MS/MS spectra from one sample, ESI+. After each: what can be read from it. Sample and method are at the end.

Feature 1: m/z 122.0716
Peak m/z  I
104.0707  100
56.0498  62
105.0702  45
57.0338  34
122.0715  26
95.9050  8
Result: The ion is C6H8N3+. A better scan would help confirm this. Elutes at 8.8 min.

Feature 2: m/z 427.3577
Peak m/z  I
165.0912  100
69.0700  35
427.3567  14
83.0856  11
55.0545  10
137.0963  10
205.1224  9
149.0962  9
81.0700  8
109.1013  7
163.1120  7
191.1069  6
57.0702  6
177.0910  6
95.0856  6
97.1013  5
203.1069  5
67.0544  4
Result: Likely formula C29H46O2 ([M+H]+, ion C29H47O2+). Likely class: Prenol lipids. Elutes at 8.8 min.
Peak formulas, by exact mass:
427.3567: C29H47O2+ (precursor)
205.1224: C13H17O2+
203.1069: C13H15O2+
191.1069: C12H15O2+
177.0910: C11H13O2+
165.0912: C10H13O2+
163.1120: C11H15O+
149.0962: C10H13O+
137.0963: C9H13O+
109.1013: C8H13+
97.1013: C7H13+
95.0856: C7H11+
83.0856: C6H11+
81.0700: C6H9+
69.0700: C5H9+
67.0544: C5H7+
57.0702: C4H9+
55.0545: C4H7+
Possible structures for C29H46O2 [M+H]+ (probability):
CC(C)=CCCC(C)=CCCC(C)CCCC1(C)CCc2c(C)c(O)c(C)c(C)c2O1: 49%
something else: 51%

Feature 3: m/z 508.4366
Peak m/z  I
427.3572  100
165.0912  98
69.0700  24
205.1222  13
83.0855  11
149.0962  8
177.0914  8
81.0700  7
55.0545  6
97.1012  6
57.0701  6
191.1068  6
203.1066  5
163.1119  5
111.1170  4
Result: Likely formula C31H54O4 ([M+NH4]+, ion C31H58NO4+). Likely class: Prenol lipids. Elutes at 8.9 min.
Peak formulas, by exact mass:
427.3572: C29H47O2+ (loss of C2H11NO2)
205.1222: C13H17O2+
203.1066: C13H15O2+
191.1068: C12H15O2+
177.0914: C11H13O2+
165.0912: C10H13O2+
163.1119: C11H15O+
149.0962: C10H13O+
111.1170: C8H15+
97.1012: C7H13+
83.0855: C6H11+
81.0700: C6H9+
69.0700: C5H9+
57.0701: C4H9+
55.0545: C4H7+

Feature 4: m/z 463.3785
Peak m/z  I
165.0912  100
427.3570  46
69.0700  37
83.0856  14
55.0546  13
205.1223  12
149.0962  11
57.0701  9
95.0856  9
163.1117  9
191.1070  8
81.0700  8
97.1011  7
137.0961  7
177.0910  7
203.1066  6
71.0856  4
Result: [M+H]+ of C29H50O4; a weak lead is Cc1c(C)c2c(c(C)c1O)CCC(C)(CCCC(C)CCCC(C)(O)CCCC(C)(C)O)O2 or something close to it. Likely class: Prenol lipids. Elutes at 8.9 min.
Peak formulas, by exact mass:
427.3570: C29H47O2+ (loss of 2 H2O)
205.1223: C13H17O2+
203.1066: C13H15O2+
191.1070: C12H15O2+
177.0910: C11H13O2+
165.0912: C10H13O2+
163.1117: C11H15O+
149.0962: C10H13O+
137.0961: C9H13O+
97.1011: C7H13+
95.0856: C7H11+
83.0856: C6H11+
81.0700: C6H9+
71.0856: C5H11+
69.0700: C5H9+
57.0701: C4H9+
55.0546: C4H7+
Possible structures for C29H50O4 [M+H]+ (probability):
Cc1c(C)c2c(c(C)c1O)CCC(C)(CCCC(C)CCCC(C)(O)CCCC(C)(C)O)O2: 15%
Cc1c(C)c2c(c(C)c1O)CCC(C)(CCCC(C)CC(O)CC(C)CCCC(C)(C)O)O2: 5%
something else: 80%

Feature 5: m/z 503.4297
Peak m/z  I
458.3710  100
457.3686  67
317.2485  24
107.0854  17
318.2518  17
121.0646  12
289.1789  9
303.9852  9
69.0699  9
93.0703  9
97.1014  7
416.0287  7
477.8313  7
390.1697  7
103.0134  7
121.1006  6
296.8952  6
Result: Ion formula probably C32H56NO3+. What was isolated is the M+1 isotope of that ion. Elutes at 8.9 min.

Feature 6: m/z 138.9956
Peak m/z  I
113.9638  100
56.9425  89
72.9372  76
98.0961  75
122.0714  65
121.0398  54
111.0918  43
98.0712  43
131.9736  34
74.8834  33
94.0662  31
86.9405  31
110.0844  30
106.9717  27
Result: Probably not a sample metabolite as such: iron adduct ion, FeC4H7N2+. Elutes at 8.9 min.

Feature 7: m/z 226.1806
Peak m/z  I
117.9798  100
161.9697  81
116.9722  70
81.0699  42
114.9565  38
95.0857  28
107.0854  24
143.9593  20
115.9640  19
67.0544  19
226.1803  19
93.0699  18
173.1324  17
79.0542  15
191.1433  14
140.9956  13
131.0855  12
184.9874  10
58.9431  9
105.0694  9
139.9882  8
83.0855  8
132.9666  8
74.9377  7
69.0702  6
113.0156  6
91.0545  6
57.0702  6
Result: The ion is C13H24NO2+. A better scan would help confirm this. Much of the strong signal is not assigned to this ion. Elutes at 8.9 min.

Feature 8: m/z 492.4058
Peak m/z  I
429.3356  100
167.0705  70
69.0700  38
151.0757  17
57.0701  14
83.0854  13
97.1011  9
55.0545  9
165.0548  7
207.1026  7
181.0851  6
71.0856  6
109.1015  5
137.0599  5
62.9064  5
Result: Likely formula C30H50O4 ([M+NH4]+, ion C30H54NO4+). Elutes at 8.9 min.
Peak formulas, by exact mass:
207.1026: C12H15O3+
167.0705: C9H11O3+
165.0548: C9H9O3+
151.0757: C9H11O2+
137.0599: C8H9O2+
109.1015: C8H13+
97.1011: C7H13+
83.0854: C6H11+
71.0856: C5H11+
69.0700: C5H9+
57.0701: C4H9+
55.0545: C4H7+

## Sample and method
Source: Mus musculus
MS platform: Q Exactive
Study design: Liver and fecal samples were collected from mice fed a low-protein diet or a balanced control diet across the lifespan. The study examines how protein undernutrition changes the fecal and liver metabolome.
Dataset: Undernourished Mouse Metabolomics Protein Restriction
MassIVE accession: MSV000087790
